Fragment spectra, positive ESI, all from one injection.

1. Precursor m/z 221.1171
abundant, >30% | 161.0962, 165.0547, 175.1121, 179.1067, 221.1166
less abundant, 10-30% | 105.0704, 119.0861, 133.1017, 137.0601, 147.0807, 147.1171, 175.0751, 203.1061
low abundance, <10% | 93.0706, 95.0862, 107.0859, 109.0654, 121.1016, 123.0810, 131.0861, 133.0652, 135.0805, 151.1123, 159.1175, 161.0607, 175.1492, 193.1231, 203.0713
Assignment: Losses from the precursor: C2H2O to 179.1067, CH2O2 to 175.1121, C4H8 to 165.0547, C2H4O2 to 161.0962. By mass alone: 147.1171 C11H15+, 133.1017 C10H13+, 131.0861 C10H11+, 121.1016 C9H13+, 119.0861 C9H11+, 107.0859 C8H11+, 105.0704 C8H9+, 95.0862 C7H11+. Observed at 21 s.

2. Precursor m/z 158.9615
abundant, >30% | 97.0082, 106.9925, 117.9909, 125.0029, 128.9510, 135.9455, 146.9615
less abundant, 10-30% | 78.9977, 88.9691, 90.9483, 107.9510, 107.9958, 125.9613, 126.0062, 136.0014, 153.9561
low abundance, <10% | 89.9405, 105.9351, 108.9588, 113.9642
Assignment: Reads as iron adduct ion (FeC3H5NO3+). Observed at 31 s.

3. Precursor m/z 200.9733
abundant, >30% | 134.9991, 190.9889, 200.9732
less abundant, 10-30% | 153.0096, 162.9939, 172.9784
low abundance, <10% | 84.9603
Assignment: Reads as calcium adduct ion (CaC8H3NO3+). Observed at 32 s.

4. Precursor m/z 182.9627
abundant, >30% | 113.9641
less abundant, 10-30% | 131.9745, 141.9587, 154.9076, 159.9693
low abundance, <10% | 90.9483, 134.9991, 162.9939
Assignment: Reads as inorganic or metal-containing ion. Observed at 32 s.

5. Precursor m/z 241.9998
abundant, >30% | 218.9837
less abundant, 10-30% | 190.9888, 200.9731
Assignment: Reads as inorganic or metal-containing ion. Observed at 33 s.

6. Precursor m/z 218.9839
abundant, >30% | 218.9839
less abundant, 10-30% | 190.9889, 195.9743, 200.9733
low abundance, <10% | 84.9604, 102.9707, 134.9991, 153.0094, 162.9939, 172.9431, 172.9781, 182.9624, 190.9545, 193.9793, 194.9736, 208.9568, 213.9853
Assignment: Reads as inorganic or metal-containing ion. Observed at 33 s.

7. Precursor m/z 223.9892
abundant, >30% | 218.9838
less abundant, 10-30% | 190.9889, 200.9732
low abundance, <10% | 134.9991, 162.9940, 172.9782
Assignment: Reads as metal adduct ion. Observed at 33 s.

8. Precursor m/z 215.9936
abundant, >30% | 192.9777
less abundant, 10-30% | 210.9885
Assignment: Reads as inorganic or metal-containing ion. Observed at 34 s.

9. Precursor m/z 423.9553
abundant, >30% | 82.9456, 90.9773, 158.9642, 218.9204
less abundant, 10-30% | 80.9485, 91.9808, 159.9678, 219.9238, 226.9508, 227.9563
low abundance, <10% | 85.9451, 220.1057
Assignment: Reads as inorganic or metal-containing ion. Observed at 34 s.

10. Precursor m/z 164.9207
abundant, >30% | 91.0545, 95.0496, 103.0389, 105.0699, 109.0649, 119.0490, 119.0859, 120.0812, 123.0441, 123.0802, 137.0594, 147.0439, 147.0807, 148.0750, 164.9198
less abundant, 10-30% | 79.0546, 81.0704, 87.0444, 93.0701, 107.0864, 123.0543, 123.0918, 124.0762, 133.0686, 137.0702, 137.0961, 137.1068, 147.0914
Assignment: No annotation. Observed at 36 s.

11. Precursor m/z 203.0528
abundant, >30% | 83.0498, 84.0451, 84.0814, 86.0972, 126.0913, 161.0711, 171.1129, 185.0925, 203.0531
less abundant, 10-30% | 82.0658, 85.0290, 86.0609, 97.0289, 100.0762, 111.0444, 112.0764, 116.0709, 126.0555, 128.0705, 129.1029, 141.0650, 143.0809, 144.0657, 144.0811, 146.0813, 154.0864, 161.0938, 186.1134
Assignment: By mass alone: 126.0555 C6H8NO2+, 84.0451 C4H6NO+, 82.0658 C5H8N+. Possible markers: 84.0451 (glutamate or glutamine fragment). Observed at 36 s.

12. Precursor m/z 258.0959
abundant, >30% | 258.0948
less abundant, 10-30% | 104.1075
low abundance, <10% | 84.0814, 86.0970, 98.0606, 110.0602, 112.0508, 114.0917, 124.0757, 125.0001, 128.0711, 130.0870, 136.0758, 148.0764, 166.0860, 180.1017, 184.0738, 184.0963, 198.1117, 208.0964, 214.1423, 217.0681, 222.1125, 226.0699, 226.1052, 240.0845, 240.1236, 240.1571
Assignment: Losses from the precursor: CH4O to 226.0699. By mass alone: 130.0870 C6H12NO2+, 128.0711 C6H10NO2+, 114.0917 C6H12NO+, 110.0602 C6H8NO+, 104.1075 C5H14NO+, 98.0606 C5H8NO+, 86.0970 C5H12N+, 84.0814 C5H10N+. Possible markers: 104.1075 (choline). Observed at 37 s.

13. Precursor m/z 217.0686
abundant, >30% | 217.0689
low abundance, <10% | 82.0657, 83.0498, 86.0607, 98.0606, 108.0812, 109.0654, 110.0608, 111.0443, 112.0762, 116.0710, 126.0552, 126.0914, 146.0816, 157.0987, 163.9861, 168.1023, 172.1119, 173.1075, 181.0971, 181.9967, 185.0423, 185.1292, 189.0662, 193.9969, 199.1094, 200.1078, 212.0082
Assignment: Losses from the precursor: CH4O to 185.0423. Best ion formula, uncertain: C7H14NaO6+. This scan alone may not settle the call. Observed at 37 s.

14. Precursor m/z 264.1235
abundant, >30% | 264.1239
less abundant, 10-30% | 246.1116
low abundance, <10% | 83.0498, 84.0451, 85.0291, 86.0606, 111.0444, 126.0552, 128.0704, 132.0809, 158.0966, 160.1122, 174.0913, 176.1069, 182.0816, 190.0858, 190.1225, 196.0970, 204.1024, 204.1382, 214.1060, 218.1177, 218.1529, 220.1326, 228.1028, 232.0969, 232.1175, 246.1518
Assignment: Losses from the precursor: 2 H2O to 228.1028, CH2O2 to 218.1177, C2H4O2 to 204.1024, C5H8O4 to 132.0809. Composition C14H18NO4+; not identified further. This scan alone may not settle the call. Observed at 38 s.

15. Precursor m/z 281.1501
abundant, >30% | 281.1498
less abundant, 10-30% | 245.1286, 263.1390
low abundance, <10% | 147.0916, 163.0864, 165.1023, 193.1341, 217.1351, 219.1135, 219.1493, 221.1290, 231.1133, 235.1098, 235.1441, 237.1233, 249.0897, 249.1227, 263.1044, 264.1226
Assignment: Fragments: 245.1286 C14H17N2O2+, 221.1290 C12H17N2O2+, 219.1493 C13H19N2O+, 165.1023 C9H13N2O+, 163.0864 C9H11N2O+, 147.0916 C9H11N2+. Composition C14H21N2O4+; not identified further. Observed at 38 s.

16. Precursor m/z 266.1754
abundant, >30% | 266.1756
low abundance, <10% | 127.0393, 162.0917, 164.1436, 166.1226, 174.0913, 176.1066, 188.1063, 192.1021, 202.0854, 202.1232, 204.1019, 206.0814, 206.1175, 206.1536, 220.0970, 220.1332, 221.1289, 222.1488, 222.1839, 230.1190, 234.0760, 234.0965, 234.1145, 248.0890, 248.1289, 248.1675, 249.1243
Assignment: Losses from the precursor: C2H6O to 220.1332. Fragments: 220.1332 C13H18NO2+, 206.1175 C12H16NO2+, 164.1436 C11H18N+. Best ion formula, uncertain: C15H24NO3+. Observed at 38 s.

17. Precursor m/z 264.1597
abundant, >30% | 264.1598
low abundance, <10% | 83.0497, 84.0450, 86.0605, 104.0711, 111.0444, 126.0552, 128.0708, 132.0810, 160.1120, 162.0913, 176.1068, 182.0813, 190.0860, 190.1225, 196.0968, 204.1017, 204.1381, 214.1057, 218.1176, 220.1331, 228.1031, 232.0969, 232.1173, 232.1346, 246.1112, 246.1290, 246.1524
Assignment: Losses from the precursor: CH4O to 232.1346, C2H6O to 218.1176, C5H8 to 196.0968. Best ion formula, uncertain: C15H22NO3+. This scan alone may not settle the call. Observed at 39 s.

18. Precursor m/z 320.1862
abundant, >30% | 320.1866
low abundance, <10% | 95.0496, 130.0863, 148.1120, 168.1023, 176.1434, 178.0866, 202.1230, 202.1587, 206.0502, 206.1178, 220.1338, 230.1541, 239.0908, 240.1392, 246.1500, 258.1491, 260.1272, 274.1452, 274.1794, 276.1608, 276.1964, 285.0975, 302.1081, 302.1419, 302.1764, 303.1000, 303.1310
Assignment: Losses from the precursor: H2O to 302.1764, CO2 to 276.1964, C2H6O to 274.1452. Best ion formula, uncertain: C18H26NO4+. Observed at 39 s.

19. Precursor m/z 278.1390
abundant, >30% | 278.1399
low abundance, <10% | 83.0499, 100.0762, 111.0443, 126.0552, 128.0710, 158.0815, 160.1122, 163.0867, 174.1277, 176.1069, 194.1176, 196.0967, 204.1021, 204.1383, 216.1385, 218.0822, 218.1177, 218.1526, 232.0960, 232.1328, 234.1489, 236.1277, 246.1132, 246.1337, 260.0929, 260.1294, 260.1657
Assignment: Losses from the precursor: H2O to 260.1294, CH4O to 246.1132, C2H4O2 to 218.1177, C2H2O3 to 204.1383. Assigned ions: 260.1294 C15H18NO3+, 218.1177 C13H16NO2+. Likely formula C15H19NO4 ([M+H]+, ion C15H20NO4+). Observed at 40 s.

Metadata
Source given for the study: environmental samples
Instrument: Q Exactive
Study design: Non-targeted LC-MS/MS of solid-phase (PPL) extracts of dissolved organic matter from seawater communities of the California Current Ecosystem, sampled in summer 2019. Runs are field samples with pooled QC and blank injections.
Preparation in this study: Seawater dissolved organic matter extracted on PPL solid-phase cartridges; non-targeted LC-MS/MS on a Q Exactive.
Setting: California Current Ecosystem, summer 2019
Extract: PPL solid-phase extraction
Material: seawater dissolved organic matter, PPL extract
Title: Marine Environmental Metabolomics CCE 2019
